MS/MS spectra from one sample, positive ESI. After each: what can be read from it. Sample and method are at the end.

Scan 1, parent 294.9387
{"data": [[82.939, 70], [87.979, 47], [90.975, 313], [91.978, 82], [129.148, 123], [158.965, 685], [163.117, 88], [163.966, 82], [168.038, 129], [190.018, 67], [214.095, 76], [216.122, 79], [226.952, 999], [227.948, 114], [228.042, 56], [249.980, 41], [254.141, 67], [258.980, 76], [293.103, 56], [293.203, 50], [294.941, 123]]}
Reads as inorganic or metal-containing ion. Eluted at 13.8 min.

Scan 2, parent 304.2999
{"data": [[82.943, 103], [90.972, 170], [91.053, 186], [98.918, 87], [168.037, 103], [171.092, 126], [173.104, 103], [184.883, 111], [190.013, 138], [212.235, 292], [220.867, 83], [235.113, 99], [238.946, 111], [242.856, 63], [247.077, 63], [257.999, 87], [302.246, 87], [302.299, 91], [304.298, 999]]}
The ion is C21H38N+. Eluted at 13.8 min.

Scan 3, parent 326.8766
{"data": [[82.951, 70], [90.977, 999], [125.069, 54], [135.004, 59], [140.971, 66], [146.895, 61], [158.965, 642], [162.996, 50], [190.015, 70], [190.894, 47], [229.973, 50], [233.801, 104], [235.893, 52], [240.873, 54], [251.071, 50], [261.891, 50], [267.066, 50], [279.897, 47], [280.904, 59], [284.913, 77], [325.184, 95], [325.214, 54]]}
Reads as inorganic or metal-containing ion. This scan alone may not settle the call. Eluted at 13.8 min.

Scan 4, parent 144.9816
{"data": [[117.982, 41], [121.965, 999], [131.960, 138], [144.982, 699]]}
Reads as inorganic or metal-containing ion. Eluted at 13.9 min.

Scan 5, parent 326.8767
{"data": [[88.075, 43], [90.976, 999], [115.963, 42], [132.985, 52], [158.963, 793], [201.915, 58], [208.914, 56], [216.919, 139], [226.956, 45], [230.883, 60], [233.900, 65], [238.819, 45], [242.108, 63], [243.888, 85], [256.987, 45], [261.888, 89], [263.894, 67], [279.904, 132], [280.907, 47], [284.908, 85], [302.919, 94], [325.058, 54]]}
Reads as inorganic or metal-containing ion. This scan alone may not settle the call. Eluted at 13.9 min.

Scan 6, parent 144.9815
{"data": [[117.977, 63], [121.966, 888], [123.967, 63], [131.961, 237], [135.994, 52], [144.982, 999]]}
Reads as inorganic or metal-containing ion. Eluted at 13.9 min.

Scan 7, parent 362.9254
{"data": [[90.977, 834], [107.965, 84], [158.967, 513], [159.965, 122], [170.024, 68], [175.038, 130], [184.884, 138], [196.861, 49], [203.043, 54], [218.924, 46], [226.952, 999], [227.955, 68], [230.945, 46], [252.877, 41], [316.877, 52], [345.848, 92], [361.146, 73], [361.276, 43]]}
Reads as inorganic or metal-containing ion. Eluted at 13.9 min.

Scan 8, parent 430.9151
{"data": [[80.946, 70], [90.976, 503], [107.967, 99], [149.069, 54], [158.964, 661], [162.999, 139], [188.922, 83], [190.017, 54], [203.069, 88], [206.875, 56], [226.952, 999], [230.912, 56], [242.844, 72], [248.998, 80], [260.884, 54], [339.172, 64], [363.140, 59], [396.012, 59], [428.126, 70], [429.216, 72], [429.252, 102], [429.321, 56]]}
Reads as inorganic or metal-containing ion. Eluted at 13.9 min.

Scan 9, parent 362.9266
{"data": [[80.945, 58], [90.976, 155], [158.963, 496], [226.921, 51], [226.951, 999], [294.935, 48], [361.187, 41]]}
Reads as inorganic or metal-containing ion. Eluted at 13.9 min.

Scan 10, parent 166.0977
{"data": [[80.946, 67], [83.058, 111], [86.059, 67, "C4H8NO+ (C4H4N2 lost)"], [107.970, 84], [110.088, 121], [124.086, 639, "C6H10N3+ (C2H2O lost)"], [125.069, 74, "C6H9N2O+ (C2H3N lost)"], [138.102, 104, "C7H12N3+ (CO lost)"], [148.084, 124], [151.008, 61], [166.097, 999, "precursor"]]}
Best ion formula, uncertain: C8H12N3O+. This scan alone may not settle the call. Eluted at 13.9 min.
Chance of each structure for C8H11N3O [M+H]+: N-(2,5-dimethylpyrimidin-4-yl)acetamide, CC(=O)Nc1nc(C)ncc1C (in silico) (6%); CC(=O)Nc1cnc(C)nc1C (in silico) (3%); CC(=O)Nc1nc(C)cnc1C (in silico) (3%); none of these (88%)

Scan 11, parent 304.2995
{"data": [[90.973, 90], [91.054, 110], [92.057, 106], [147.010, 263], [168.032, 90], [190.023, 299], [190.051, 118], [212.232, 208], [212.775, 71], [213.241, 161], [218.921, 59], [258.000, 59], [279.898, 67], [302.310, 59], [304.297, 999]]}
The ion is C21H38N+. Eluted at 14.0 min.

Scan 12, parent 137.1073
{"data": [[95.060, 88, "C5H7N2+ (C3H6 lost)"], [124.967, 77], [137.107, 999, "precursor"]]}
C8H13N2+; most likely C8H12N2 as [M+H]+. No structure assigned. This scan alone may not settle the call. Eluted at 14.0 min.
Chance of each structure for C8H12N2 [M+H]+: 2-Isopropyl-5-methylpyrazine, Cc1cnc(C(C)C)cn1 (29%); 1-propan-2-yl-1,4-diazepine, CC(C)N1C=CC=NC=C1 (7%); 2-Methyl-3-propylpyrazine, CCCc1nccnc1C (5%); none of these (59%)

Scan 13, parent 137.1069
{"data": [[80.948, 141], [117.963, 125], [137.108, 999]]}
Best ion formula, uncertain: C8H13N2+. This scan alone may not settle the call. Eluted at 14.0 min.

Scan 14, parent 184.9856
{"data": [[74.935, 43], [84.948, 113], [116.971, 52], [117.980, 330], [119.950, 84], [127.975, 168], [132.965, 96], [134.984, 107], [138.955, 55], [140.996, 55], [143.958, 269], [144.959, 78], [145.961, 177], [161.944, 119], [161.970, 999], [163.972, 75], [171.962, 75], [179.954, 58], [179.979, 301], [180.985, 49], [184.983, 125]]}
Reads as inorganic or metal-containing ion. Eluted at 14.0 min.

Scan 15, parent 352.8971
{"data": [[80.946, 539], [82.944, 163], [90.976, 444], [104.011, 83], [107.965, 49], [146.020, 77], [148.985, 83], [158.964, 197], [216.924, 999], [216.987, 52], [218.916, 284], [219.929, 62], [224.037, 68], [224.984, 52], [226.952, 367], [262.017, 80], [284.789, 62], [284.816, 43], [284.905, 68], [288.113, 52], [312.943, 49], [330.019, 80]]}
Reads as inorganic or metal-containing ion. Eluted at 14.0 min.

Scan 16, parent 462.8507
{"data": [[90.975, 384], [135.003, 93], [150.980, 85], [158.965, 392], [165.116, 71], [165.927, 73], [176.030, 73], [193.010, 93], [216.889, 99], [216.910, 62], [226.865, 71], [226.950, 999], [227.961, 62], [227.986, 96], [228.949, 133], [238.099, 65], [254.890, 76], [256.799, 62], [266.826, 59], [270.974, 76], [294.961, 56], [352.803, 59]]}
Reads as inorganic or metal-containing ion. This scan alone may not settle the call. Eluted at 14.0 min.

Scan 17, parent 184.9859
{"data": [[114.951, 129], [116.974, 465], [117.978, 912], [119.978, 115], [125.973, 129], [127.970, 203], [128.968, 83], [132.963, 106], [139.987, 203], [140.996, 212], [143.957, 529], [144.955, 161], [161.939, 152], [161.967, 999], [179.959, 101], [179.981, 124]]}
Reads as inorganic or metal-containing ion. Eluted at 14.1 min.

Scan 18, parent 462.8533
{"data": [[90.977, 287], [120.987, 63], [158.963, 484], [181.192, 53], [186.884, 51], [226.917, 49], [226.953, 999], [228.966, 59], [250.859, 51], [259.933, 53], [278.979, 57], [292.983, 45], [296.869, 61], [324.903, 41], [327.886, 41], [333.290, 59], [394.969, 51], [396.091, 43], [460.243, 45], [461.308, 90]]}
Reads as inorganic or metal-containing ion. Eluted at 14.1 min.

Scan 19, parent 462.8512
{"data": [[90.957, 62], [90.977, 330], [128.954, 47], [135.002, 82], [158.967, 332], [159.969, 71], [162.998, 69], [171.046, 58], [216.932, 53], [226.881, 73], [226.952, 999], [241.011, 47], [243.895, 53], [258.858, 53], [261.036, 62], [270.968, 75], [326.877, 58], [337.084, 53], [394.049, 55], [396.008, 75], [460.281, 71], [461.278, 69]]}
Reads as inorganic or metal-containing ion. This scan alone may not settle the call. Eluted at 14.1 min.

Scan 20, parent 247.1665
{"data": [[80.947, 215], [123.092, 61, "C7H11N2+"], [124.086, 999, "C6H10N3+"], [163.963, 77], [164.096, 50], [164.120, 71], [166.113, 67], [172.033, 81], [177.001, 135], [180.977, 50], [189.022, 74], [222.981, 94], [247.164, 306, "precursor"]]}
Best ion formula, uncertain: C12H19N6+. This scan alone may not settle the call. Eluted at 14.1 min.

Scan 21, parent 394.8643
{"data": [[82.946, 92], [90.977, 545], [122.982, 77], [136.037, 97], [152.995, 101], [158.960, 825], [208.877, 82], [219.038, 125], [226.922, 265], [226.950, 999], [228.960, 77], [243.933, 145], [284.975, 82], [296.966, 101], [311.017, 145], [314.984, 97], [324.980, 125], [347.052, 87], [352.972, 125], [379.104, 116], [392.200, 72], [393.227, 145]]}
Reads as inorganic or metal-containing ion. This scan alone may not settle the call. Eluted at 14.1 min.

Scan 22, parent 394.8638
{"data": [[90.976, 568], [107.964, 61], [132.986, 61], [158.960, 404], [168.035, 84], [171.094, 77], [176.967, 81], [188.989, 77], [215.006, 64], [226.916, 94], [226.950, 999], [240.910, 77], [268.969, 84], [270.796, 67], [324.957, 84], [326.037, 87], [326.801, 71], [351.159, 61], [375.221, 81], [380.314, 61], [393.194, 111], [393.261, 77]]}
Reads as inorganic or metal-containing ion. Eluted at 14.1 min.

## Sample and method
MS platform: maXis
Run type: pooled QC
Dataset: CalTech murine model autism study
